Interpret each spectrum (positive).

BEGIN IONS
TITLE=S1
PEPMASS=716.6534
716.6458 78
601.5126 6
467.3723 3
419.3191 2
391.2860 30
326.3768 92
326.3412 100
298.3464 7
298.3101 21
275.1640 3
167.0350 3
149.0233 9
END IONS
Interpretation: Ranked ion formulas (unconfirmed): C46H86NO4+, score 0.72. If C46H86NO4+: main product ions: 391.2860 C24H39O4+, 326.3768 C22H48N+, 326.3412 C21H44NO+, 298.3464 C20H44N+, 298.3101 C19H40NO+, 149.0233 C8H5O3+. RT 4.8 min.

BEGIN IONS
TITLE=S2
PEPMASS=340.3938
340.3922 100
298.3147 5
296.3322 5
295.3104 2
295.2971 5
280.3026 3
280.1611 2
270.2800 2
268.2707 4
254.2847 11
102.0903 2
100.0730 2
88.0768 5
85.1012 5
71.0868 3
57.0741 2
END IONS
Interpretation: Tentative composition C23H50N+. RT 4.8 min.

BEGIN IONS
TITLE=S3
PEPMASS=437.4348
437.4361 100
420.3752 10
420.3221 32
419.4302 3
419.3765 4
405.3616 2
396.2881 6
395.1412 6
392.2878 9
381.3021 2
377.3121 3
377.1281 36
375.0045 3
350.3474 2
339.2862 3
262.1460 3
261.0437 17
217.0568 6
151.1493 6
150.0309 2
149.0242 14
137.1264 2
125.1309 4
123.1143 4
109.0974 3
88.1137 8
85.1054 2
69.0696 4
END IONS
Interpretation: Tentative composition C29H57O2+. Another ion of the same compound would help confirm this. RT 4.8 min.

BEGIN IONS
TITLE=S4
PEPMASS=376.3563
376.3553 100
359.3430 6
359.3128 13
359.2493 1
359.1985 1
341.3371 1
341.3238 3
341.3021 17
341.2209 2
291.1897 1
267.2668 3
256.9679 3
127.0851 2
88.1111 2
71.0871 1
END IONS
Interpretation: Composition C23H47NNaO+; not identified further. Another ion of the same compound would help confirm this. RT 4.9 min.

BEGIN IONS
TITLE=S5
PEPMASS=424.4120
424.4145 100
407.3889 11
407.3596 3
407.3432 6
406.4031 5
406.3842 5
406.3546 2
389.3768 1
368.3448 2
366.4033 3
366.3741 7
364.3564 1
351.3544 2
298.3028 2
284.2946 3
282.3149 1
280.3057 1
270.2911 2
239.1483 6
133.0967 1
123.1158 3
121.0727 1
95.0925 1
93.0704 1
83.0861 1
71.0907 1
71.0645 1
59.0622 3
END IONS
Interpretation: Neutral losses: H2O to 406.4031. By mass alone: 133.0967 C5H13N2O2+, 93.0704 C7H9+, 83.0861 C6H11+. RT 4.9 min.

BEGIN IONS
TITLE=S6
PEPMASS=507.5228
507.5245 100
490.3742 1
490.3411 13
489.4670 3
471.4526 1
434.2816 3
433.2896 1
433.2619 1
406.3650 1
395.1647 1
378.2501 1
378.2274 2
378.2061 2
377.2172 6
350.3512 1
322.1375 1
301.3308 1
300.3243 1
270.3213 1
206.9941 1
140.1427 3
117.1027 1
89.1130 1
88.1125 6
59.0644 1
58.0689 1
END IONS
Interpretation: By mass alone: 140.1427 C9H18N+, 117.1027 C5H13N2O+, 88.1125 C5H14N+. RT 4.9 min.

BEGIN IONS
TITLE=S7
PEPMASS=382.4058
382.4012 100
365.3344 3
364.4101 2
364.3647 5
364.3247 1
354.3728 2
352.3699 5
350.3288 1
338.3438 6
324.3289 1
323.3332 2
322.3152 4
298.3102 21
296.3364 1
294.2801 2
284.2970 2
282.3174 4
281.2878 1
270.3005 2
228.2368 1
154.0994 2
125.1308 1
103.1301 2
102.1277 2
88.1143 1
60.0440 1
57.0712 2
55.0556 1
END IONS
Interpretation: Ranked ion formulas (unconfirmed): C25H52NO+, score 0.53. If right, neutral C25H51NO, [M+H]+. If C25H52NO+: main product ions: 354.3728 C23H48NO+, 338.3438 C22H44NO+, 323.3332 C22H43O+, 298.3102 C19H40NO+, 284.2970 C18H38NO+, 282.3174 C19H40N+, 102.1277 C6H16N+, 60.0440 C2H6NO+. RT 4.9 min.

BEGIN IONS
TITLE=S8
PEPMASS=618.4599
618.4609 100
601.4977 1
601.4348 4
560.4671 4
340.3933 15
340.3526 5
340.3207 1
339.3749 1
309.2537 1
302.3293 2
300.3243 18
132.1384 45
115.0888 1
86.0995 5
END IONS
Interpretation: Ranked ion formulas (unconfirmed): C39H60N3O3+, score 0.24. By mass alone: 132.1384 C7H18NO+. RT 5.0 min.

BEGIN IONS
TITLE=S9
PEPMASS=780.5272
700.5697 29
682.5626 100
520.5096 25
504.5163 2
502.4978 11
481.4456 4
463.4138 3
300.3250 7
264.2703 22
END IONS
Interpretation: [M+H]+ of C40H77NO11S; a weak lead is CCCCCCCCCCCCCC=CC(O)C(COC1OC(CO)C(O)C(O)C1OS(=O)(=O)O)NC(=O)CCCCCCCCCCCCCCC or something close to it. Class: Sphingolipids. RT 5.0 min.
Peaks:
  700.5697 = C40H78NO8+ loss of SO3
  682.5626 = C40H76NO7+ loss of H2O4S
  520.5096 = C34H66NO2+
  502.4978 = C34H64NO+
  481.4456 = C31H61OS+
  300.3250 = C19H42NO+
  264.2703 = C18H34N+

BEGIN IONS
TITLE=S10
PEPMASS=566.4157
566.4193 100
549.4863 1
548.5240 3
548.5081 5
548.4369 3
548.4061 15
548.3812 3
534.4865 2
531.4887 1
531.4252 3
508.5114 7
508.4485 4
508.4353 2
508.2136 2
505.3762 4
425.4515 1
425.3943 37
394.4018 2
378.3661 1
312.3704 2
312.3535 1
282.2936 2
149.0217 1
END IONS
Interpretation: Tentative composition C29H61NO7P+. This scan alone may not settle the call. RT 5.3 min.

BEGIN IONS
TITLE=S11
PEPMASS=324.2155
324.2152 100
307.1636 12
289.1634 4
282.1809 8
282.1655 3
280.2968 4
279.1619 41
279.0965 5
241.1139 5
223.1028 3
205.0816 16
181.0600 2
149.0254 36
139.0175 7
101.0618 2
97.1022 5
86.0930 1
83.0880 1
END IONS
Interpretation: Tentative composition C18H30NO4+. This scan alone may not settle the call. RT 5.3 min.

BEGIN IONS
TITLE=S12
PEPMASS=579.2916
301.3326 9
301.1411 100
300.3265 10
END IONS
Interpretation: Tentative composition C32H44NaO8+. RT 5.3 min.
Peaks:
  301.1411 = C16H22NaO4+

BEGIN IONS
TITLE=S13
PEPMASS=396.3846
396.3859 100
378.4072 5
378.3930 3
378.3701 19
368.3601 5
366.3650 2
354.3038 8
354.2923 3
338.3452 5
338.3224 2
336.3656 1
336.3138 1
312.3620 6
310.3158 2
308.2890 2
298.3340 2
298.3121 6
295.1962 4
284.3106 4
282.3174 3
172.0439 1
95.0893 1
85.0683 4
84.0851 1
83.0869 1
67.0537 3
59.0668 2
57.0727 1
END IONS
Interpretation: Tentative composition C25H50NO2+. RT 5.4 min.

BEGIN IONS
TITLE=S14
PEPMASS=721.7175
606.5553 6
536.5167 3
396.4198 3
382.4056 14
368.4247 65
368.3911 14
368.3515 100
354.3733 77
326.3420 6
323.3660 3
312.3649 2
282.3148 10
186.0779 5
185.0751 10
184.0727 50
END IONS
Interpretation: Ranked ion formulas (unconfirmed): C46H93N2O3+, score 0.22. RT 5.6 min.

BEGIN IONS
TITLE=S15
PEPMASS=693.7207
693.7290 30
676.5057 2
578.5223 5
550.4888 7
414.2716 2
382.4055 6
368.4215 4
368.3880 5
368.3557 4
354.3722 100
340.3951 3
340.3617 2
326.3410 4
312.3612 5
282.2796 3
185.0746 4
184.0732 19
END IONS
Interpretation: Ranked ion formulas (unconfirmed): C45H93N2O2+, score 0.35. RT 5.6 min.

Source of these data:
Species: Mus musculus
Strain: C57BL/6
Treatment: high-fat diet, diet reversed to control
Time: 24 weeks of age
Material: sciatic nerve
Data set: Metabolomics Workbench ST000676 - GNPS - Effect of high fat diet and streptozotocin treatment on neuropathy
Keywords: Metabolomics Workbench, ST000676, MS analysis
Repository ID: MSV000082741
